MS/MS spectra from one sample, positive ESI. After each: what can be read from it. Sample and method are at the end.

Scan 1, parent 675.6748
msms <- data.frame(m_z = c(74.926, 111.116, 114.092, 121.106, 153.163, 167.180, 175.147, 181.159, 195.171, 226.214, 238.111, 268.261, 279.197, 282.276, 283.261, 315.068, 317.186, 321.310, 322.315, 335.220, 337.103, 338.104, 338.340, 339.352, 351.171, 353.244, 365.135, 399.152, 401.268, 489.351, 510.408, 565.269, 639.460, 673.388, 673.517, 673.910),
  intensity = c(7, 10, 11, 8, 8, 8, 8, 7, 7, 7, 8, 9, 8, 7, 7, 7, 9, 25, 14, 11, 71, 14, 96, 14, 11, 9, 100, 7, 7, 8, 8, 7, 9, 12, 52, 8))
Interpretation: Tentative composition C44H87N2O2+. Retention time: 9.9 min.

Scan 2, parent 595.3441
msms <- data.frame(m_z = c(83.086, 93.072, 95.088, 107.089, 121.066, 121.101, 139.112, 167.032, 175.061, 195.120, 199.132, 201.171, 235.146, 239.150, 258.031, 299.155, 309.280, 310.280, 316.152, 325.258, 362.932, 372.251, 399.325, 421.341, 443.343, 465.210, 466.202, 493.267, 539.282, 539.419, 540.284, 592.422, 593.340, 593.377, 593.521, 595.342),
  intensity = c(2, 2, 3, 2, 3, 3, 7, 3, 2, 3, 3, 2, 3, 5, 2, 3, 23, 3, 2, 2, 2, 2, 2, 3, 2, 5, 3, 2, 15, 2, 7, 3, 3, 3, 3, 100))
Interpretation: Mass differences fit C4H8 to 539.282. Fragments with one fitting formula: 139.112 C9H15O+, 121.101 C9H13+, 83.086 C6H11+. No confident formula. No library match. Retention time: 9.3 min.

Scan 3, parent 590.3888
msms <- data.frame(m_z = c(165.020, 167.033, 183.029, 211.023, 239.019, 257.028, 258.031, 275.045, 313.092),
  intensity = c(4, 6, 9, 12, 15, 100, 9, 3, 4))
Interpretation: Tentative composition C30H56NO10+. Retention time: 9.2 min.
Assigned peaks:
- m/z 167.033 C8H7O4+
- m/z 183.029 C8H7O5+
- m/z 211.023 C9H7O6+
- m/z 239.019 C10H7O7+
- m/z 257.028 C10H9O8+
- m/z 313.092 C14H17O8+

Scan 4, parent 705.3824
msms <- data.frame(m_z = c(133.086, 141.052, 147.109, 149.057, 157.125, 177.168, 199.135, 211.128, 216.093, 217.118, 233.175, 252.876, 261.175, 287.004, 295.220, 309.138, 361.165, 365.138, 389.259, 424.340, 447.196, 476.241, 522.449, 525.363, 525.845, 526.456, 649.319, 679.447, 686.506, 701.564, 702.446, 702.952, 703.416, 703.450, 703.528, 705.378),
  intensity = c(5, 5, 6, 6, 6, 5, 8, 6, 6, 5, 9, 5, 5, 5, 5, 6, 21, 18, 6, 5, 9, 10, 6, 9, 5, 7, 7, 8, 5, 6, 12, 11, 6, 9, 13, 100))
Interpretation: Tentative composition C36H58NaO12+. This scan alone may not settle the call. Retention time: 9.5 min.

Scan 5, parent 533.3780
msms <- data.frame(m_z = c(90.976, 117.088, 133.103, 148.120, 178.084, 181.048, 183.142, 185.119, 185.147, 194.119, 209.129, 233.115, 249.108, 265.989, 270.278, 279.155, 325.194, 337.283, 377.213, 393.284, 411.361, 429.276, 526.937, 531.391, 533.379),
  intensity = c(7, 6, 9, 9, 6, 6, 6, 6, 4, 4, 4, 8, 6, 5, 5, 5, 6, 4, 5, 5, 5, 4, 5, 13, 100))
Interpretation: Tentative composition C30H54NaO6+. Another ion of the same compound would help confirm this. Retention time: 10.0 min.

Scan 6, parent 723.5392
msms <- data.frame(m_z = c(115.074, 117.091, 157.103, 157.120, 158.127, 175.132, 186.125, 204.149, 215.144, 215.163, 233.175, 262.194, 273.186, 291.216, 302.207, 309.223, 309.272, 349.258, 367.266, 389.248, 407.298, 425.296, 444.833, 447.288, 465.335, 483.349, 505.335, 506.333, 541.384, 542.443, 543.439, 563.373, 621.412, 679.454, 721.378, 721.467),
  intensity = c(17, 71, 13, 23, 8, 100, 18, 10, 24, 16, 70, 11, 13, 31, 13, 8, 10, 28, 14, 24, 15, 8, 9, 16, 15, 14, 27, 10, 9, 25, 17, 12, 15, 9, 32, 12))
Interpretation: Tentative composition C42H75O9+. Another ion of the same compound would help confirm this. Retention time: 9.2 min.
Assigned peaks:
- m/z 115.074 C6H11O2+
- m/z 117.091 C6H13O2+
- m/z 175.132 C9H19O3+
- m/z 215.163 C12H23O3+
- m/z 233.175 C12H25O4+
- m/z 291.216 C15H31O5+
- m/z 349.258 C18H37O6+
- m/z 367.266 C18H39O7+
- m/z 389.248 C27H33O2+
- m/z 407.298 C21H43O7+
- m/z 483.349 C24H51O9+
- m/z 505.335 C26H49O9+
- m/z 543.439 C35H59O4+ loss of C7H16O5

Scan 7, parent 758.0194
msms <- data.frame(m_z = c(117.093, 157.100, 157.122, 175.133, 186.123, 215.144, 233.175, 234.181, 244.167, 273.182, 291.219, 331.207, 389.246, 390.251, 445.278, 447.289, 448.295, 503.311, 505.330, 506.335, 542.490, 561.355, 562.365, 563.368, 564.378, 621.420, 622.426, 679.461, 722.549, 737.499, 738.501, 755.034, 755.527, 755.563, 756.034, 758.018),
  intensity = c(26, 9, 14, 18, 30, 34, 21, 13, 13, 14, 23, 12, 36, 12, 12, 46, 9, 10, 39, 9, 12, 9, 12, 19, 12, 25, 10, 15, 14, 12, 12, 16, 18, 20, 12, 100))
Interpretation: Fragments with one fitting formula: 157.100 C12H13+. No confident formula. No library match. Retention time: 9.5 min.

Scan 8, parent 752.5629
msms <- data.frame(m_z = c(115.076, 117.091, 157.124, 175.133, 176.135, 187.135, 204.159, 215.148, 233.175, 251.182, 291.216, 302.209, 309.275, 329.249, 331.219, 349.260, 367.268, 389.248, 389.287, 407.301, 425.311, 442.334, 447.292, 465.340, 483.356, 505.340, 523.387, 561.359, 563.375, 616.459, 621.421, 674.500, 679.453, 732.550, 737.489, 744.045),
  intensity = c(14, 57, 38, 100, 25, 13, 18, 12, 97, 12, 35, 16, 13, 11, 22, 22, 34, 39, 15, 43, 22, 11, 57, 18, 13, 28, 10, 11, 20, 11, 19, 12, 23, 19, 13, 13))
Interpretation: Fragments with one fitting formula: 117.091 C6H13O2+, 115.076 C6H11O2+. Formula candidates: C43H78NO9+ (75% of fragment height). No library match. Retention time: 9.5 min.

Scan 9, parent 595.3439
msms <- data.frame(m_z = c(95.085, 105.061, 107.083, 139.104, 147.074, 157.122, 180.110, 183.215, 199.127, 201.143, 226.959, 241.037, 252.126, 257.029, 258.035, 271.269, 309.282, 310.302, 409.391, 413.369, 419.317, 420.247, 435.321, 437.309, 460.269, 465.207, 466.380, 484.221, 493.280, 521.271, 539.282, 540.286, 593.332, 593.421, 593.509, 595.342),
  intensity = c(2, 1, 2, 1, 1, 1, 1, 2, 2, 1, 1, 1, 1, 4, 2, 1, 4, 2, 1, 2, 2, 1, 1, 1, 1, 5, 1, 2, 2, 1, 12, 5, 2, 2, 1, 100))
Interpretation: Mass differences fit C4H8 to 539.282. Fragments with one fitting formula: 157.122 C9H17O2+, 95.085 C7H11+. No confident formula. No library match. Retention time: 9.3 min.

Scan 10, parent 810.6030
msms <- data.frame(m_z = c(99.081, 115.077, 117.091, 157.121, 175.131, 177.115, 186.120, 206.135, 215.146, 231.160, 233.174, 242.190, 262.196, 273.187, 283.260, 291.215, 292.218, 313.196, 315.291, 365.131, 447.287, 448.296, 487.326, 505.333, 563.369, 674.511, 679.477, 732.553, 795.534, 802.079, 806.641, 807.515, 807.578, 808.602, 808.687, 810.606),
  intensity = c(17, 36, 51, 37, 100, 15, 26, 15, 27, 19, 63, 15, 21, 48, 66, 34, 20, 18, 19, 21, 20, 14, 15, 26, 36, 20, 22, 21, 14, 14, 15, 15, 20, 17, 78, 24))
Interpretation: Tentative composition C46H85NO8P+. This scan alone may not settle the call. Retention time: 9.9 min.

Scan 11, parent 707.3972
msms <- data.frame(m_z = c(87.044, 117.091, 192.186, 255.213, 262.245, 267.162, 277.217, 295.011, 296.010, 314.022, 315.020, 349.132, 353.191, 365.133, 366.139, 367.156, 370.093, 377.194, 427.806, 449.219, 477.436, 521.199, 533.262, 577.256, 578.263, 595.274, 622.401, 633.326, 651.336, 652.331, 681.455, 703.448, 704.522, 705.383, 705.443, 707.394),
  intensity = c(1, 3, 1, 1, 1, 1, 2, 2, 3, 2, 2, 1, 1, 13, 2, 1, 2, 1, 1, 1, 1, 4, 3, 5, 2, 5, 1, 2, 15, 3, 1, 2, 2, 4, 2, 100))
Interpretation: Mass differences fit C4H8 to 651.336. Fragments with one fitting formula: 117.091 C6H13O2+, 87.044 C4H7O2+. No confident formula. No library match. Retention time: 9.5 min.

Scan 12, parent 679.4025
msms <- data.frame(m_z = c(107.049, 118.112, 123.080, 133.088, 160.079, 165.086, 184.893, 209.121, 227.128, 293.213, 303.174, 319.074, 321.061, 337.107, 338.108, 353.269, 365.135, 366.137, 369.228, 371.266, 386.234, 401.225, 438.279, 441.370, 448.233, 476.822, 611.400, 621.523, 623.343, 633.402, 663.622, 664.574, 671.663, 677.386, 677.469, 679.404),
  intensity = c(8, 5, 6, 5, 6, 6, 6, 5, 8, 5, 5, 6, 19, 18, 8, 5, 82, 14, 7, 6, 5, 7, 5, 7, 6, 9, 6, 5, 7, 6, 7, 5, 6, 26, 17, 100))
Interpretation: Fragments with one fitting formula: 123.080 C8H11O+, 107.049 C7H7O+. No confident formula. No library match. Retention time: 9.5 min.

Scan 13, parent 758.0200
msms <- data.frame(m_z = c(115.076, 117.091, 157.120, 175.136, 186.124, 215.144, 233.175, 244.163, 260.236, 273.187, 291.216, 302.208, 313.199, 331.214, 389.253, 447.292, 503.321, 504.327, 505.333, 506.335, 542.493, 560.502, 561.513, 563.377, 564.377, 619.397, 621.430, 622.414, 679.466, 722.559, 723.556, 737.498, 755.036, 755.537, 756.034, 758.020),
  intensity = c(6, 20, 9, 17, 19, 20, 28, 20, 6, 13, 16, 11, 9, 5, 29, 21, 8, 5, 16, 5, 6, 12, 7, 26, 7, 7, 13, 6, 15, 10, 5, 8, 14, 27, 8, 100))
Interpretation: Fragments with one fitting formula: 117.091 C6H13O2+, 115.076 C6H11O2+. No confident formula. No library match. Retention time: 9.5 min.

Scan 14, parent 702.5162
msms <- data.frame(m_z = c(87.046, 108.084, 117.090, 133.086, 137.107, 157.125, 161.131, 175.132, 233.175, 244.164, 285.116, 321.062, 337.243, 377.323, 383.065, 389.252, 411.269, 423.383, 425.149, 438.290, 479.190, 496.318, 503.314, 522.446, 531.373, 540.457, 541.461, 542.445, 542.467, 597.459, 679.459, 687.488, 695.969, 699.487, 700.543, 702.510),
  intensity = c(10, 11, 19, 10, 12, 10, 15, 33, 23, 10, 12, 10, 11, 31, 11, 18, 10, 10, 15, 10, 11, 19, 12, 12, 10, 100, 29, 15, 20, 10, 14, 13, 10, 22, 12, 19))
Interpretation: Fragments with one fitting formula: 161.131 C12H17+, 137.107 C8H13N2+, 133.086 C6H13O3+. No confident formula. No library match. Retention time: 9.3 min.

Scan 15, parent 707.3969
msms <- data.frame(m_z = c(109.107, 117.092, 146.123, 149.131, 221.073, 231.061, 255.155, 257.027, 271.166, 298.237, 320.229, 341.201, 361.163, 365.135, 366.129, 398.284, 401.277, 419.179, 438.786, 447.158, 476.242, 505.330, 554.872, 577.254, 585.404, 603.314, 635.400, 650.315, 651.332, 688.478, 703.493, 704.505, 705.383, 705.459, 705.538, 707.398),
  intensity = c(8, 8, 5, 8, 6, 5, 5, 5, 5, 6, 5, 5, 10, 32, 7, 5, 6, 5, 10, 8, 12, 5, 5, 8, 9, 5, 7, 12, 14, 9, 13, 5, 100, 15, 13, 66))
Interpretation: Mass differences fit C4H8 to 651.332. Fragments with one fitting formula: 149.131 C11H17+. No confident formula. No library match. Retention time: 9.4 min.

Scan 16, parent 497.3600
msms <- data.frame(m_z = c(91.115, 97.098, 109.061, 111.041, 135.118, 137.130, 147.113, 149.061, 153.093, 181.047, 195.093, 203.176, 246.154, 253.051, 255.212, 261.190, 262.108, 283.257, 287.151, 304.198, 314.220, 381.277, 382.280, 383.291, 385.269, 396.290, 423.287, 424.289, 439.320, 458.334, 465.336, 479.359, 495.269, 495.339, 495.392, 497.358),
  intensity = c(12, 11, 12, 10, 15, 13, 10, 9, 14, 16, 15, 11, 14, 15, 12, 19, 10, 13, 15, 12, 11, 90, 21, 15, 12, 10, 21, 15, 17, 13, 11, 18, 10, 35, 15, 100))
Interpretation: Tentative composition C30H50NaO4+. This scan alone may not settle the call. Retention time: 9.1 min.

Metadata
Species: Homo sapiens
Instrument: maXis
Study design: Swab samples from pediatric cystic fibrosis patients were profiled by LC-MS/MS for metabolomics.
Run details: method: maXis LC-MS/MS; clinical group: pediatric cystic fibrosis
Data set: Pediatric CF samples
Repository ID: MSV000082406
